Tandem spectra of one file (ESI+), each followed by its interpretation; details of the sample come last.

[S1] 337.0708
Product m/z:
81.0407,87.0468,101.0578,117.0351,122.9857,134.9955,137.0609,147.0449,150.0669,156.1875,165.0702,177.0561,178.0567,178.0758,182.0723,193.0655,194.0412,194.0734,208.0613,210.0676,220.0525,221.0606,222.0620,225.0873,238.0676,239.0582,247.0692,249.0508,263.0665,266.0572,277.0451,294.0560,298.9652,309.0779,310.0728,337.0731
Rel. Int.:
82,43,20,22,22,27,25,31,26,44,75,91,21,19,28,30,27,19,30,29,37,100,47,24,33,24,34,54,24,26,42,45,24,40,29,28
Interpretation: Mass differences fit CO to 309.0779. Best ion formula, uncertain: C19H13O6+. Some main peaks are unassigned, so the spectrum may be mixed.

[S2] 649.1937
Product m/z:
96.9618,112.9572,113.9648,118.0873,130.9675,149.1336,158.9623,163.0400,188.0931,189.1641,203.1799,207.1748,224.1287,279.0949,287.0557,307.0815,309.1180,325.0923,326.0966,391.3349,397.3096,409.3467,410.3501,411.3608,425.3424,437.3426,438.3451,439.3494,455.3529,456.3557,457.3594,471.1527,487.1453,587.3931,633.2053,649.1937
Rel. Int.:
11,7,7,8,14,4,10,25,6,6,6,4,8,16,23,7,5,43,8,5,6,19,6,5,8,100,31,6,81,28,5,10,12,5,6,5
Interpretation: Mass differences fit C6H10O5 to 487.1453, C12H20O10 to 325.0923. By mass alone: 118.0873 C5H12NO2+.

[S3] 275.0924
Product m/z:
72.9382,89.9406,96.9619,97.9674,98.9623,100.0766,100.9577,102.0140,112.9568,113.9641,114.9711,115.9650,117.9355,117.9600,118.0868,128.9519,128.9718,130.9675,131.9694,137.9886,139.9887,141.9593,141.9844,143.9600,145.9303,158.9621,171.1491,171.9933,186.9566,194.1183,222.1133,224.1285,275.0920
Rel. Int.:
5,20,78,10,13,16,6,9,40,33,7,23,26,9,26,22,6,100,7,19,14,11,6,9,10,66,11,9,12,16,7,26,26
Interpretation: Likely iron adduct ion: FeC9H24O4Na+.

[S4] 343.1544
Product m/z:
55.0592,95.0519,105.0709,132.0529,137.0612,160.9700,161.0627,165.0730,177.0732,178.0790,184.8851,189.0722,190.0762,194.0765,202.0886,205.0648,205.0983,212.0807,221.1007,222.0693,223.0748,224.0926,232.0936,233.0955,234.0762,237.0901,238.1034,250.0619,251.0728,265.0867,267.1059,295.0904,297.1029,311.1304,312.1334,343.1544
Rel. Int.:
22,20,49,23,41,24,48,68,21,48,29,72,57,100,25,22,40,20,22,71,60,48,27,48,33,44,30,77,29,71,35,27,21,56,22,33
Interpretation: Mass differences fit CH4O to 311.1304. Ion C20H23O5+, likely [M+H]+ of C20H22O5; structure open. Some main peaks are unassigned, so the spectrum may be mixed.

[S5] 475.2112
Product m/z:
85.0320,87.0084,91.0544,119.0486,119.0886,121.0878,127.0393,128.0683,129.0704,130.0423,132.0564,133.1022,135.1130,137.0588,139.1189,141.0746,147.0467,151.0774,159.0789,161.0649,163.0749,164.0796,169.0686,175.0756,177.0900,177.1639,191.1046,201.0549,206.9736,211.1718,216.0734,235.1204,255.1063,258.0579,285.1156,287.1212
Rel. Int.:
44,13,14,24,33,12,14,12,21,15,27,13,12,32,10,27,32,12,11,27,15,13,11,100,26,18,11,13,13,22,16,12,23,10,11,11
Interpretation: By mass alone: 151.0774 C9H11O2+, 135.1130 C5H15N2O2+, 133.1022 C10H13+, 129.0704 C10H9+, 91.0544 C7H7+, 87.0084 C3H3O3+.

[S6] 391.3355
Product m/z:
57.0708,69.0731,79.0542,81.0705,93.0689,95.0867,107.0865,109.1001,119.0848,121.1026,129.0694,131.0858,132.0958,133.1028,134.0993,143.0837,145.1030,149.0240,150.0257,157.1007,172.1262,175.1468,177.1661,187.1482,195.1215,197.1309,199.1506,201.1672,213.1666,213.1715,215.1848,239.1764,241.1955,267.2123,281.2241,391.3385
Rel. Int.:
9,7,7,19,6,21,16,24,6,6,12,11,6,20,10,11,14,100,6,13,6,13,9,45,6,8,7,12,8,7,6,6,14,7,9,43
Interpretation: Ion formula C29H43+; adduct and structure open. Another ion of the same compound would help confirm this.

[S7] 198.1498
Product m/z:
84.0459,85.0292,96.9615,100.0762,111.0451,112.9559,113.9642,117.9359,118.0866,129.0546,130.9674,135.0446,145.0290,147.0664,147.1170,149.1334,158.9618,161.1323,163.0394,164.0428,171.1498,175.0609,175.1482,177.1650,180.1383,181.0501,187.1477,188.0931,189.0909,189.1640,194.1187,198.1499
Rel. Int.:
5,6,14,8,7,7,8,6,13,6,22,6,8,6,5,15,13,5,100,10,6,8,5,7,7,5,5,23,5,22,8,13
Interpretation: By mass alone: 149.1334 C11H17+, 118.0866 C5H12NO2+, 85.0292 C4H5O2+, 84.0459 C4H6NO+.

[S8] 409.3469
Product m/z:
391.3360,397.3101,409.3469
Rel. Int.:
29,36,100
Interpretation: Mass differences fit H2O to 391.3360. Ion formula C29H45O+; adduct and structure open. This scan alone may not settle the call.
